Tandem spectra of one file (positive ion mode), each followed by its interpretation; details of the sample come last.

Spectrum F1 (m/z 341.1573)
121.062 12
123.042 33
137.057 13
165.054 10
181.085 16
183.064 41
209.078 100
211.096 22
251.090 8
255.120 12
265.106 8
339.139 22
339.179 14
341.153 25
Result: Tentative composition C15H26NaO7+. The call may need more than this one scan. (p = 0.56). Eluted at 710 s.
Assigned peaks: 265.106 C12H18NaO5+; 251.090 C11H16NaO5+; 211.096 C11H15O4+

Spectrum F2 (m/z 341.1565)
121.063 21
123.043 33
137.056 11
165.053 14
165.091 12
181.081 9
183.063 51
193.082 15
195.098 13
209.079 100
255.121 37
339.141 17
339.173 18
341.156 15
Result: Tentative composition C15H26NaO7+. The call may need more than this one scan. (p = 0.62). Eluted at 646 s.
Assigned peaks: 341.156 precursor; 165.091 C10H13O2+

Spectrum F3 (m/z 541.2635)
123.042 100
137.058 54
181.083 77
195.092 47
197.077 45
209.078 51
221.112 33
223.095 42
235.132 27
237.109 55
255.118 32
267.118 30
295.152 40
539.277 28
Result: Tentative composition C27H41O11+. The call may need more than this one scan. Some main peaks are unassigned, so the spectrum may be mixed. Eluted at 663 s.

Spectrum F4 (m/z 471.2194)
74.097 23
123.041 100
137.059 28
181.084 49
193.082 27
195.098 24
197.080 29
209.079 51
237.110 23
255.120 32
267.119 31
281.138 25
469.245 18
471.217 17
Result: Fragments with one fitting formula: 74.097 C4H12N+. No formula scored well. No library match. Eluted at 705 s.

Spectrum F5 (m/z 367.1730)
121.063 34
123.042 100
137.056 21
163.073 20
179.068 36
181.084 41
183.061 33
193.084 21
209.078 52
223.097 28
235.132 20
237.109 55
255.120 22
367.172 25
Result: Tentative composition C17H28NaO7+. The call may need more than this one scan. (p = 0.66). Eluted at 655 s.
Assigned peaks: 367.172 precursor; 163.073 C8H12NaO2+

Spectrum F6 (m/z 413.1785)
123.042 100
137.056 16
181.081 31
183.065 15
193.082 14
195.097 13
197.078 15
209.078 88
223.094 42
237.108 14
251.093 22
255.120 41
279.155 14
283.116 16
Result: C18H30NaO9+; most likely C18H30O9 as [M+Na]+. No structure assigned. (p = 0.79). Eluted at 707 s.
Assigned peaks: 283.116 C12H20NaO6+

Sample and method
Acquired on: maXis
Preparation in this study: C18 reversed-phase UHPLC with Bruker maXis Impact, positive polarity LC-MS/MS.
Sample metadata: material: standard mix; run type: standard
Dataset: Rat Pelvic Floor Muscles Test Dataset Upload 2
